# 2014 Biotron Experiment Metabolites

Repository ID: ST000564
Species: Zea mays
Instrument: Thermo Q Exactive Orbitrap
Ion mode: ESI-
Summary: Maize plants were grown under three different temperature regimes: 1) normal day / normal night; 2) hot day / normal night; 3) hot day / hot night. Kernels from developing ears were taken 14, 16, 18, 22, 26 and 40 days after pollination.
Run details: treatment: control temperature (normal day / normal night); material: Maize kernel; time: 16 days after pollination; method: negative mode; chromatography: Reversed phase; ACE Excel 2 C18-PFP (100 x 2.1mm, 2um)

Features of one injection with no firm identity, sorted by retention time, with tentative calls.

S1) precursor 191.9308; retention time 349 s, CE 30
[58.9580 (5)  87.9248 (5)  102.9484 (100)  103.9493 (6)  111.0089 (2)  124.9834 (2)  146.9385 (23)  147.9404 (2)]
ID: Likely inorganic or metal-containing ion.

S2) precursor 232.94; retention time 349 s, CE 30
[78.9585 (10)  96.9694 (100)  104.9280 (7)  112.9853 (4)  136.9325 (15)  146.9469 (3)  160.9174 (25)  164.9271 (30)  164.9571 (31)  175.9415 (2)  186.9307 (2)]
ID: Likely inorganic or metal-containing ion.

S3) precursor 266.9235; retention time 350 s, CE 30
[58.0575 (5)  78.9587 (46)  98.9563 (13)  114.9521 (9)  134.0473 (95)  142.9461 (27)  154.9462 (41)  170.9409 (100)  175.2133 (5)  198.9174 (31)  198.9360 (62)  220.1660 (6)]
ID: Likely inorganic or metal-containing ion.

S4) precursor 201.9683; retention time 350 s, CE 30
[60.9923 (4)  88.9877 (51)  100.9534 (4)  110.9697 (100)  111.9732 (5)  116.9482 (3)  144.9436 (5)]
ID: Likely inorganic or metal-containing ion.

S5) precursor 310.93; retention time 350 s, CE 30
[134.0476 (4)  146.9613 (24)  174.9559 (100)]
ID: Likely inorganic or metal-containing ion. A better scan would help confirm this.

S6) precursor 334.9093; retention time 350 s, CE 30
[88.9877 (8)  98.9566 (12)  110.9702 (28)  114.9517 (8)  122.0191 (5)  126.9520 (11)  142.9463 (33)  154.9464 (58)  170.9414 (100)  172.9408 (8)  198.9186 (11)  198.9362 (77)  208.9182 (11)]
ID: Likely inorganic or metal-containing ion.

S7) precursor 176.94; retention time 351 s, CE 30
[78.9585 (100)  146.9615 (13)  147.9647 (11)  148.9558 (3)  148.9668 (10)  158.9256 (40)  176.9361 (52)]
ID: Likely inorganic or metal-containing ion.

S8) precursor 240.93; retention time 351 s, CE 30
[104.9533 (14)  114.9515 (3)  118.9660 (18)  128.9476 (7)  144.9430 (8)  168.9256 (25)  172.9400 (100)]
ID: Likely inorganic or metal-containing ion.

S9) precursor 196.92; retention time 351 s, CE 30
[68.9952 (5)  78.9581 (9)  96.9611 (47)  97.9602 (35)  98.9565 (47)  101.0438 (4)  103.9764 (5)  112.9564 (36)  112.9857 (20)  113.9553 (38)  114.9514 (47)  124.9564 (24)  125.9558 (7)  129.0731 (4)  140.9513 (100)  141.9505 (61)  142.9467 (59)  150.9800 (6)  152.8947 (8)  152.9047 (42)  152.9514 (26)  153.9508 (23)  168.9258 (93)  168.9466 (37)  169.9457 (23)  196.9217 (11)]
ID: Likely inorganic or metal-containing ion. The spectrum may be mixed.

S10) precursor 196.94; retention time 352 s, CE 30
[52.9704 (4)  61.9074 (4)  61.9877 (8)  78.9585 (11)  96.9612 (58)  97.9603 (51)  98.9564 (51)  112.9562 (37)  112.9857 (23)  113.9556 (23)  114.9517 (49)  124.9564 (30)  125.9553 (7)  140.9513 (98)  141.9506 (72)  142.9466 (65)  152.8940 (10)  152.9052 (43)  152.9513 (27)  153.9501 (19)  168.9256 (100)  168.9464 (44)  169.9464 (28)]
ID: Likely inorganic or metal-containing ion. The spectrum may be mixed.

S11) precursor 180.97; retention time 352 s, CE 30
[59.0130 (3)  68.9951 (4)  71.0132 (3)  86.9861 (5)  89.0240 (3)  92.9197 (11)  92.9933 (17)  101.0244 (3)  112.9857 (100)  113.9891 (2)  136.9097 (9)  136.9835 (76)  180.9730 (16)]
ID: Likely inorganic or metal-containing ion.

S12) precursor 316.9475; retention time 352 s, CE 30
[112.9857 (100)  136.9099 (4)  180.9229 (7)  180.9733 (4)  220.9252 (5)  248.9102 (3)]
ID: Likely inorganic or metal-containing ion.

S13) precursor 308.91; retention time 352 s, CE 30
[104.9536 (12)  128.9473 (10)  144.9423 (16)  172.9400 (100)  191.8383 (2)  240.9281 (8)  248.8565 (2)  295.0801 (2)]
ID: Likely inorganic or metal-containing ion.

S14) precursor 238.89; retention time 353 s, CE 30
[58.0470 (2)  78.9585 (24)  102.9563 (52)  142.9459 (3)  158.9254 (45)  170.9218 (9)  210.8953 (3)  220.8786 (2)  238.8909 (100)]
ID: Likely inorganic or metal-containing ion.

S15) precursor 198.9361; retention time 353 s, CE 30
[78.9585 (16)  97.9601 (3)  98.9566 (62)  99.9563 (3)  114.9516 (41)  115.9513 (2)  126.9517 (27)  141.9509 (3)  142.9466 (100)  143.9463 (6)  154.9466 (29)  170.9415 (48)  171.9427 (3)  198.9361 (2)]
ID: Likely inorganic or metal-containing ion.

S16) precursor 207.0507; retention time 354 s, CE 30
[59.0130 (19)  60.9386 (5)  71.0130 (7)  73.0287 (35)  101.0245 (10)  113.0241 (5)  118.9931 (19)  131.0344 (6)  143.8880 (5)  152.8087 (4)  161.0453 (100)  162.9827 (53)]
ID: Small ions: 161.0453 C6H9O5-, 101.0245 C4H5O3-. Possible markers: 161.0453 (hexose fragment).

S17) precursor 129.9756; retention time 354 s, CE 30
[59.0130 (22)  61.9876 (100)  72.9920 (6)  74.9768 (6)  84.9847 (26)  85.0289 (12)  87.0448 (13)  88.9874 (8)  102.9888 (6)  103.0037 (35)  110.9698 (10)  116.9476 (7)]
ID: Likely inorganic or metal-containing ion. A better scan would help confirm this. The spectrum may be mixed.

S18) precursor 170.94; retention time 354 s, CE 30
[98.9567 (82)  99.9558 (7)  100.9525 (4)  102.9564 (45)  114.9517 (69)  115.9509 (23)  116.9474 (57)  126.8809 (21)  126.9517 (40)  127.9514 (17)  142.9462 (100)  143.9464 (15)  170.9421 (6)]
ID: Likely inorganic or metal-containing ion.

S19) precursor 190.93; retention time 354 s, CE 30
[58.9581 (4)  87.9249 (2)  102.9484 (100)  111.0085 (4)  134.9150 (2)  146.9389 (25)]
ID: Likely inorganic or metal-containing ion.
